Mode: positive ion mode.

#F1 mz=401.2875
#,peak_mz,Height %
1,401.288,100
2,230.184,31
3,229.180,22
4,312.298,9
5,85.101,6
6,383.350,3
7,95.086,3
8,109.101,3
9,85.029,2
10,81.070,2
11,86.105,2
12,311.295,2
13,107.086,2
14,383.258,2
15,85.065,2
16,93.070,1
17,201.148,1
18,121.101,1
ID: Ion formula C20H42NaO6+; adduct and structure open. Another ion of the same compound would help confirm this. RT 628 s.

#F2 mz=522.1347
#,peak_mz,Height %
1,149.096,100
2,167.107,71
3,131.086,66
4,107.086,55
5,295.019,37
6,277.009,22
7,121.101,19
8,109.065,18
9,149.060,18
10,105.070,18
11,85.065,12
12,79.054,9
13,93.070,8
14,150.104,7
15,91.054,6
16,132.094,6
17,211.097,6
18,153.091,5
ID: Fragments with one fitting formula: 167.107 C10H15O2+, 149.096 C10H13O+, 131.086 C10H11+, 121.101 C9H13+, 109.065 C7H9O+, 107.086 C8H11+, 105.070 C8H9+, 93.070 C7H9+, 91.054 C7H7+, 85.065 C5H9O+, 79.054 C6H7+. Formula candidates: C18H30NNaO13P+ (score 0.26, explains 100%). RT 628 s.

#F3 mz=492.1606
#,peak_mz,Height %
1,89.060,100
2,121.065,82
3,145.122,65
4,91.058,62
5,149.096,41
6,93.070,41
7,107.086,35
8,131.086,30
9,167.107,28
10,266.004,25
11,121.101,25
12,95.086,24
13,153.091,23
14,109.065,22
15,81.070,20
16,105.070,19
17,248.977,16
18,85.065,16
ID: Fragments with one fitting formula: 149.096 C10H13O+, 145.122 C8H17O2+, 131.086 C10H11+, 121.101 C9H13+, 121.065 C8H9O+, 109.065 C7H9O+, 107.086 C8H11+, 105.070 C8H9+, 95.086 C7H11+, 93.070 C7H9+, 89.060 C4H9O2+, 85.065 C5H9O+, 81.070 C6H9+. Formula candidates: C25H31ClNO5S+ (score 0.09, explains 100%). RT 629 s.

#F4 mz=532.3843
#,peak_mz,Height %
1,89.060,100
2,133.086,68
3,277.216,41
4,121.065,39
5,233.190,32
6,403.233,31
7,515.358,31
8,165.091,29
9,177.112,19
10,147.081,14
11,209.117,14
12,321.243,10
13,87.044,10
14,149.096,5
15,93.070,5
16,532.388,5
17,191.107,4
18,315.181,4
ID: [M+NH4]+ of C28H50O8, probably CC(C)(C)CC(C)(C)c1ccc(OCCOCCOCCOCCOCCOCCOCCO)cc1. Estimated probability 0.78. RT 629 s.
Peak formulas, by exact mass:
- 87.044 C4H7O2+
- 93.070 C7H9+
- 121.065 C8H9O+
- 147.081 C10H11O+
- 149.096 C10H13O+
- 165.091 C10H13O2+
- 191.107 C12H15O2+
- 209.117 C12H17O3+
- 233.190 C16H25O+ from *CCOc1ccc(C(C)(C)CC(C)(C)C)cc1
- 277.216 C18H29O2+ from *CCOCCOc1ccc(C(C)(C)CC(C)(C)C)cc1
- 403.233 C20H35O8+ from *c1ccc(OCCOCCOCCOCCOCCOCCOCCO)cc1
- 515.358 C28H51O8+
- 532.388 C28H54NO8+ (precursor)
Structure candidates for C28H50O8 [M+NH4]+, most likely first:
- 0.78 CC(C)(C)CC(C)(C)c1ccc(OCCOCCOCCOCCOCCOCCOCCO)cc1
- 0.22 not listed

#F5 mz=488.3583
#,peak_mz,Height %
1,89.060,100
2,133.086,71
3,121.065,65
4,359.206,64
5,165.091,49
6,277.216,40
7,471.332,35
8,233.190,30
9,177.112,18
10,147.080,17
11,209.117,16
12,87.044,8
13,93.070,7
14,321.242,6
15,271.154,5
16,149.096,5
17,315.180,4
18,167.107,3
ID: [M+NH4]+ of C26H46O7, probably CC(C)(C)CC(C)(C)c1ccc(OCCOCCOCCOCCOCCOCCO)cc1. Estimated probability 0.78. RT 629 s.
Peak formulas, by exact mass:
- 87.044 C4H7O2+
- 93.070 C7H9+
- 121.065 C8H9O+
- 147.080 C10H11O+
- 149.096 C10H13O+
- 165.091 C10H13O2+
- 209.117 C12H17O3+
- 233.190 C16H25O+ from *CCOc1ccc(C(C)(C)CC(C)(C)C)cc1
- 271.154 C14H23O5+
- 359.206 C18H31O7+ from *c1ccc(OCCOCCOCCOCCOCCOCCO)cc1
- 471.332 C26H47O7+
Structure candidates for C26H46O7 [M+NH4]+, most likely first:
- 0.78 CC(C)(C)CC(C)(C)c1ccc(OCCOCCOCCOCCOCCOCCO)cc1
- 0.22 not listed

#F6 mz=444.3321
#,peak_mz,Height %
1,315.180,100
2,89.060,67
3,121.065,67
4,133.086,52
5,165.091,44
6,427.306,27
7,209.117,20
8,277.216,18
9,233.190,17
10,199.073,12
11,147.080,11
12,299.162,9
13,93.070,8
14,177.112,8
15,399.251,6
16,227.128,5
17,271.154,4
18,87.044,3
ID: [M+NH4]+ of C24H42O6, probably CC(C)(C)CC(C)(C)c1ccc(OCCOCCOCCOCCOCCO)cc1. Class: Benzene and substituted derivatives. Estimated probability 0.76. RT 630 s.
Peak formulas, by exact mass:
- 93.070 C7H9+
- 121.065 C8H9O+
- 147.080 C10H11O+
- 165.091 C10H13O2+
- 209.117 C12H17O3+
- 227.128 C12H19O4+
- 233.190 C16H25O+ from *CCOc1ccc(C(C)(C)CC(C)(C)C)cc1
- 315.180 C16H27O6+ from *c1ccc(OCCOCCOCCOCCOCCO)cc1
- 427.306 C24H43O6+
Structure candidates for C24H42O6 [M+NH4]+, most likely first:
- 0.76 CC(C)(C)CC(C)(C)c1ccc(OCCOCCOCCOCCOCCO)cc1
- 0.24 not listed

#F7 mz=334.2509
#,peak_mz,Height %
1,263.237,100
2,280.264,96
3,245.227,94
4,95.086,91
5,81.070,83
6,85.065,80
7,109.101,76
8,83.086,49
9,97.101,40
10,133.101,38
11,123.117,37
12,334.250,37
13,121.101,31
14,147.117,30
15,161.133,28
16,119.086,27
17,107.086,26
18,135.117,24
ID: Fragments with one fitting formula: 161.133 C12H17+, 147.117 C11H15+, 135.117 C10H15+, 133.101 C10H13+, 123.117 C9H15+, 121.101 C9H13+, 119.086 C9H11+, 109.101 C8H13+, 107.086 C8H11+, 97.101 C7H13+, 95.086 C7H11+, 85.065 C5H9O+, 83.086 C6H11+, 81.070 C6H9+. RT 631 s.

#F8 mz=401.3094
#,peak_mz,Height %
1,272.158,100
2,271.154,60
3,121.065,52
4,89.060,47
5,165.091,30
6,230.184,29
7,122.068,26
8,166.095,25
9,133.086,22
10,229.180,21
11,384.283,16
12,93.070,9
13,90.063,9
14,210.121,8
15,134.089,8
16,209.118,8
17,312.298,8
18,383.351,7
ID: Likely formula C22H38O5 ([M+NH4]+, ion C22H42NO5+). The selected precursor is its M+1 isotope peak. Estimated probability 0.92. RT 631 s.

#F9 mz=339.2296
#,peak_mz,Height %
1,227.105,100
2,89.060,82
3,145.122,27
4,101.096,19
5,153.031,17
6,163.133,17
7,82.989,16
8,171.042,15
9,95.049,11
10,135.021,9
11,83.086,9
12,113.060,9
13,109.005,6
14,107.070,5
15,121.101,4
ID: Tentative composition C16H36O5P+. Estimated probability 0.88. RT 631 s.
Peak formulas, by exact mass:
- 82.989 H4O3P+
- 83.086 C6H11+
- 89.060 C4H9O2+
- 95.049 C6H7O+
- 101.096 C6H13O+
- 109.005 C2H6O3P+
- 113.060 C6H9O2+
- 135.021 C4H8O3P+
- 145.122 C8H17O2+
- 153.031 C4H10O4P+
- 171.042 C4H12O5P+
- 227.105 C8H20O5P+

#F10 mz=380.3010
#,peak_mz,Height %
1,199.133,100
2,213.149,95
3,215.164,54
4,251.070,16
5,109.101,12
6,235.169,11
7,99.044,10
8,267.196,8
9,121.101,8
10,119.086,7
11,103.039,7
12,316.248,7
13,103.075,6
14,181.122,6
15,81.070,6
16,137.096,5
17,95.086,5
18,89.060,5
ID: Likely formula C19H38O6 ([M+NH4]+, ion C19H42NO6+). Much of the strong signal is not assigned to this ion. RT 632 s.

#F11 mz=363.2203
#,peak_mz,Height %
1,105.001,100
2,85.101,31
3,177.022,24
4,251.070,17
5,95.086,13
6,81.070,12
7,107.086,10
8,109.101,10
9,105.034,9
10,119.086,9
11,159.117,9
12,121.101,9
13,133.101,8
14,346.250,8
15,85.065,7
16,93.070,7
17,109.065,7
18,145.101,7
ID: Likely formula C18H34O5S ([M+H]+, ion C18H35O5S+). This scan alone may not settle the call. Estimated probability 0.79. RT 633 s.
Peak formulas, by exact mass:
- 81.070 C6H9+
- 85.065 C5H9O+
- 85.101 C6H13+
- 93.070 C7H9+
- 95.086 C7H11+
- 105.001 C3H5O2S+
- 105.034 C7H5O+
- 107.086 C8H11+
- 109.065 C7H9O+
- 109.101 C8H13+
- 119.086 C9H11+
- 121.101 C9H13+
- 133.101 C10H13+
- 145.101 C11H13+
- 159.117 C12H15+
- 177.022 C6H9O4S+

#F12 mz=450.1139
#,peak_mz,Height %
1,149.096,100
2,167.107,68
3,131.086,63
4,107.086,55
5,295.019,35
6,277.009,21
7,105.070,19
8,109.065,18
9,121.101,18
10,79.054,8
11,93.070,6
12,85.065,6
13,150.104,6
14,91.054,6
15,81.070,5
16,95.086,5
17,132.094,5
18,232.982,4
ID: Fragments with one fitting formula: 149.096 C10H13O+, 131.086 C10H11+, 121.101 C9H13+, 109.065 C7H9O+, 107.086 C8H11+, 105.070 C8H9+, 93.070 C7H9+, 91.054 C7H7+, 85.065 C5H9O+, 79.054 C6H7+. Formula candidates: C15H26NNaO11P+ (score 0.17, explains 98%); C19H20N3O10+ (score 0.14, explains 95%). RT 633 s.

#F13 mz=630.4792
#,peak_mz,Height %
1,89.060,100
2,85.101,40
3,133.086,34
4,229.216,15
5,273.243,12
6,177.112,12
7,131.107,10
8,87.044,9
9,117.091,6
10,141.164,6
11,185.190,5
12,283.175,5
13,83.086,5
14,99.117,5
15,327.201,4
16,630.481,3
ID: Tentatively CCCCCCCCCCCOCCOCCOCCOCCOCCOCCOCCOCCOCCOCCO or a related isomer (C31H64O11, [M+NH4]+). Estimated probability 0.52. RT 633 s.
Peak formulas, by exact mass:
- 83.086 C6H11+
- 85.101 C6H13+
- 87.044 C4H7O2+
- 89.060 C4H9O2+
- 99.117 C7H15+
- 117.091 C6H13O2+
- 131.107 C7H15O2+
- 133.086 C6H13O3+
- 141.164 C10H21+
- 177.112 C8H17O4+
- 185.190 C12H25O+
- 229.216 C14H29O2+
- 273.243 C16H33O3+
- 283.175 C12H27O7+
- 327.201 C14H31O8+
- 630.481 C31H68NO11+ (precursor)

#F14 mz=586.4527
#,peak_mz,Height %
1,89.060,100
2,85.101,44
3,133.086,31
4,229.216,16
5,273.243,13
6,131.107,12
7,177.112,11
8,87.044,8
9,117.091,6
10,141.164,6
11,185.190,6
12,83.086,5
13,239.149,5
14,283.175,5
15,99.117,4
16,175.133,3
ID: Tentatively CCCCCCCCCCCOCCOCCOCCOCCOCCOCCOCCOCCOCCO or a related isomer (C29H60O10, [M+NH4]+). Estimated probability 0.51. RT 634 s.
Peak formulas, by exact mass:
- 83.086 C6H11+
- 85.101 C6H13+
- 87.044 C4H7O2+
- 89.060 C4H9O2+
- 99.117 C7H15+
- 117.091 C6H13O2+
- 131.107 C7H15O2+
- 133.086 C6H13O3+
- 141.164 C10H21+
- 177.112 C8H17O4+
- 185.190 C12H25O+
- 229.216 C14H29O2+
- 239.149 C10H23O6+
- 273.243 C16H33O3+
- 283.175 C12H27O7+

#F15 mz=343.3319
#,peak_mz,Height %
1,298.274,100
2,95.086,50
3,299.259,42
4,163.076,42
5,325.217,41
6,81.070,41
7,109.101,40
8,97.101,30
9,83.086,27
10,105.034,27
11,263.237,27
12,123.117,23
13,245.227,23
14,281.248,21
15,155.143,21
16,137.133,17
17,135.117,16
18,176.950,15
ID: Neutral losses: C2H7N to 298.274. Fragments with one fitting formula: 155.143 C10H19O+, 137.133 C10H17+, 135.117 C10H15+, 123.117 C9H15+, 109.101 C8H13+, 97.101 C7H13+, 95.086 C7H11+, 83.086 C6H11+, 81.070 C6H9+. RT 636 s.

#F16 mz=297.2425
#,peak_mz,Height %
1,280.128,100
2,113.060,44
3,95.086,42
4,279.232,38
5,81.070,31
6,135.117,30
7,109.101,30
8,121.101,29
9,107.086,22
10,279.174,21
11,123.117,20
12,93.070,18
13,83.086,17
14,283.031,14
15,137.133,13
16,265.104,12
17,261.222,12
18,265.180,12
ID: Ion formula C18H33O3+; adduct and structure open. Estimated probability 1.00. RT 636 s.
Peak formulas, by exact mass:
- 81.070 C6H9+
- 83.086 C6H11+
- 93.070 C7H9+
- 95.086 C7H11+
- 107.086 C8H11+
- 109.101 C8H13+
- 113.060 C6H9O2+
- 121.101 C9H13+
- 123.117 C9H15+
- 135.117 C10H15+
- 137.133 C10H17+
- 261.222 C18H29O+
- 279.232 C18H31O2+

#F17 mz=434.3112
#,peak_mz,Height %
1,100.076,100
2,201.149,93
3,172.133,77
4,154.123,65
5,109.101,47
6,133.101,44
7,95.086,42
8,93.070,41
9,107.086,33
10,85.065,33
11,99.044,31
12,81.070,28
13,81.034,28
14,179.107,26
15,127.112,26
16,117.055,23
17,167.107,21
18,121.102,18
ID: Tentative composition C22H44NO7+. Estimated probability 0.72. RT 637 s.
Peak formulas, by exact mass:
- 81.034 C5H5O+
- 81.070 C6H9+
- 85.065 C5H9O+
- 93.070 C7H9+
- 95.086 C7H11+
- 99.044 C5H7O2+
- 107.086 C8H11+
- 109.101 C8H13+
- 117.055 C5H9O3+
- 121.102 C9H13+
- 127.112 C8H15O+
- 133.101 C10H13+
- 154.123 C9H16NO+
- 167.107 C10H15O2+
- 172.133 C9H18NO2+
- 179.107 C11H15O2+
- 201.149 C11H21O3+

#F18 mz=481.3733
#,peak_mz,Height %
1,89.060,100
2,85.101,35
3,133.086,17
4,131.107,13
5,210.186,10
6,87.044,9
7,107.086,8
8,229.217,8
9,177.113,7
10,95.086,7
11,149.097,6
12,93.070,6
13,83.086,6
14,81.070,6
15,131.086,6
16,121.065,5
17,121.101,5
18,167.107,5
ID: Likely formula C25H52O8 ([M+H]+, ion C25H53O8+). Estimated probability 0.86. RT 637 s.
Peak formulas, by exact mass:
- 81.070 C6H9+
- 83.086 C6H11+
- 85.101 C6H13+
- 87.044 C4H7O2+
- 89.060 C4H9O2+
- 93.070 C7H9+
- 95.086 C7H11+
- 107.086 C8H11+
- 121.065 C8H9O+
- 121.101 C9H13+
- 131.086 C10H11+
- 131.107 C7H15O2+
- 133.086 C6H13O3+
- 149.097 C10H13O+
- 167.107 C10H15O2+
- 177.113 C8H17O4+
- 229.217 C14H29O2+
Structure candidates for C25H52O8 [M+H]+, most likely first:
- 0.06 CCCCCCCCCCOCCOCCOCCOCCOCCOCCOCCOC
- 0.06 CCCCCCCCCCOCCOCCOCC(C)OCCOCCOCCOCCO (in silico)
- 0.88 not listed

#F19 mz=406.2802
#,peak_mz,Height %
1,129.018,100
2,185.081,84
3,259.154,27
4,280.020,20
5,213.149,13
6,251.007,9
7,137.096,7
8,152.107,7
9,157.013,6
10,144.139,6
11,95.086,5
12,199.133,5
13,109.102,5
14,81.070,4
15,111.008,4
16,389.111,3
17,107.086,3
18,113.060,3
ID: Tentatively CCCCCCOC(=O)C(O)(CC(=O)OCCCC)CC(=O)OCCCC or a related isomer (C20H36O7, [M+NH4]+). Estimated probability 0.53. RT 638 s.
Peak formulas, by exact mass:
- 81.070 C6H9+
- 95.086 C7H11+
- 109.102 C8H13+
- 129.018 C5H5O4+
- 137.096 C9H13O+
- 152.107 C9H14NO+
- 157.013 C6H5O5+
- 185.081 C9H13O4+
- 199.133 C11H19O3+
- 213.149 C12H21O3+
- 259.154 C13H23O5+
Structure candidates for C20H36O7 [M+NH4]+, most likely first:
- 0.25 CCCCCCOC(=O)C(O)(CC(=O)OCCCC)CC(=O)OCCCC
- 0.10 CCCCCCOC(=O)CC(O)(CC(=O)OCCCC)C(=O)OCCCC (in silico)
- 0.65 not listed

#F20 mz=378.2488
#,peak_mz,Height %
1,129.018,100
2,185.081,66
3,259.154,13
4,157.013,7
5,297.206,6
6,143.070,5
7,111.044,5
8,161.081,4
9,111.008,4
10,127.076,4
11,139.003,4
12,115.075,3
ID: Tentatively Tributyl citrate, CCCCOC(=O)CC(O)(CC(=O)OCCCC)C(=O)OCCCC (C18H32O7, [M+NH4]+). Estimated probability 0.60. RT 638 s.
Peak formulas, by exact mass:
- 111.008 C5H3O3+
- 111.044 C6H7O2+
- 127.076 C7H11O2+
- 129.018 C5H5O4+
- 143.070 C7H11O3+
- 157.013 C6H5O5+
- 161.081 C7H13O4+
- 185.081 C9H13O4+
- 259.154 C13H23O5+
- 297.206 C17H29O4+
Structure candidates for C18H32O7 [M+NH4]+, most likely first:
- 0.60 Tributyl citrate, CCCCOC(=O)CC(O)(CC(=O)OCCCC)C(=O)OCCCC
- 0.10 tris(2-methylpropyl) 2-hydroxypropane-1,2,3-tricarboxylate, CC(C)COC(=O)CC(O)(CC(=O)OCC(C)C)C(=O)OCC(C)C
- 0.04 CCCCOC(=O)CC(O)(CC(=O)OCC(C)C)C(=O)OCC(C)C
- 0.26 not listed

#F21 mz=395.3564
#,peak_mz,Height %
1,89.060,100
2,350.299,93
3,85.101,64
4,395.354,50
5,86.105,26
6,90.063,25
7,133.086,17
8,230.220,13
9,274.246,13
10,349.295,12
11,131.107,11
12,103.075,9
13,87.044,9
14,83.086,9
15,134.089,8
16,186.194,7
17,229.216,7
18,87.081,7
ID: Likely formula C21H44O5 ([M+NH4]+, ion C21H48NO5+). The selected precursor is its M+1 isotope peak. Estimated probability 0.84. RT 640 s.

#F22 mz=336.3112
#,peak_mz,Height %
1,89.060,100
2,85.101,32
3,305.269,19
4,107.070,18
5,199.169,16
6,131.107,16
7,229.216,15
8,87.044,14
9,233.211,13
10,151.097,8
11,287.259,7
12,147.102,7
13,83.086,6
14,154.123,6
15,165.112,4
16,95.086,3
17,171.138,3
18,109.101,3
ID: Likely formula C18H38O4 ([M+NH4]+, ion C18H42NO4+). Estimated probability 0.89. RT 641 s.
Peak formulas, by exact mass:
- 83.086 C6H11+
- 85.101 C6H13+
- 87.044 C4H7O2+
- 107.070 C4H11O3+
- 131.107 C7H15O2+
- 147.102 C7H15O3+
- 151.097 C6H15O4+
- 154.123 C9H16NO+
- 233.211 C13H29O3+
- 287.259 C17H35O3+
- 305.269 C17H37O4+

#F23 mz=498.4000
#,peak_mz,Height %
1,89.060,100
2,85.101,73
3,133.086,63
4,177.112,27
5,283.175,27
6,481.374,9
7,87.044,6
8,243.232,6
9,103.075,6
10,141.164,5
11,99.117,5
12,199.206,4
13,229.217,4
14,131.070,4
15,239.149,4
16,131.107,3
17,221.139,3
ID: Tentatively CCCCCCCCCCCOCCOCCOCCOCCOCCOCCOCCO or a related isomer (C25H52O8, [M+NH4]+). Estimated probability 0.50. RT 641 s.
Peak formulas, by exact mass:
- 85.101 C6H13+
- 87.044 C4H7O2+
- 89.060 C4H9O2+
- 99.117 C7H15+
- 103.075 C5H11O2+
- 133.086 C6H13O3+
- 141.164 C10H21+
- 177.112 C8H17O4+
- 199.206 C13H27O+
- 243.232 C15H31O2+
- 283.175 C12H27O7+
- 481.374 C25H53O8+

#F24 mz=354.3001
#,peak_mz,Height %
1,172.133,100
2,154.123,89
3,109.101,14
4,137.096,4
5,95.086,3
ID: Tentatively 2-[1-[(dodecanoylamino)methyl]cyclohexyl]acetic acid, CCCCCCCCCCCC(=O)NCC1(CC(=O)O)CCCCC1 or a related isomer (C21H39NO3, [M+H]+). Estimated probability 0.50. RT 642 s.
Peak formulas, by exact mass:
- 109.101 C8H13+
- 137.096 C9H13O+
- 154.123 C9H16NO+
- 172.133 C9H18NO2+
Structure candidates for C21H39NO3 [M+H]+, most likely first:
- 0.50 2-[1-[(dodecanoylamino)methyl]cyclohexyl]acetic acid, CCCCCCCCCCCC(=O)NCC1(CC(=O)O)CCCCC1
- 0.50 not listed

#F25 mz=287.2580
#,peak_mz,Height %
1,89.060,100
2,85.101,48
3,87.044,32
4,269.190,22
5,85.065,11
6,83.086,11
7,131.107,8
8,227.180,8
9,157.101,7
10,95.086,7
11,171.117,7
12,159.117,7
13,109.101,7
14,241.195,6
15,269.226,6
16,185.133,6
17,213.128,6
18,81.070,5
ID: Tentative composition C17H35O3+. Estimated probability 0.58. RT 642 s.
Peak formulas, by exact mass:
- 81.070 C6H9+
- 83.086 C6H11+
- 85.065 C5H9O+
- 85.101 C6H13+
- 87.044 C4H7O2+
- 95.086 C7H11+
- 109.101 C8H13+
- 131.107 C7H15O2+

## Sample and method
Source given for the study: environmental samples
Acquired on: Q Exactive
Study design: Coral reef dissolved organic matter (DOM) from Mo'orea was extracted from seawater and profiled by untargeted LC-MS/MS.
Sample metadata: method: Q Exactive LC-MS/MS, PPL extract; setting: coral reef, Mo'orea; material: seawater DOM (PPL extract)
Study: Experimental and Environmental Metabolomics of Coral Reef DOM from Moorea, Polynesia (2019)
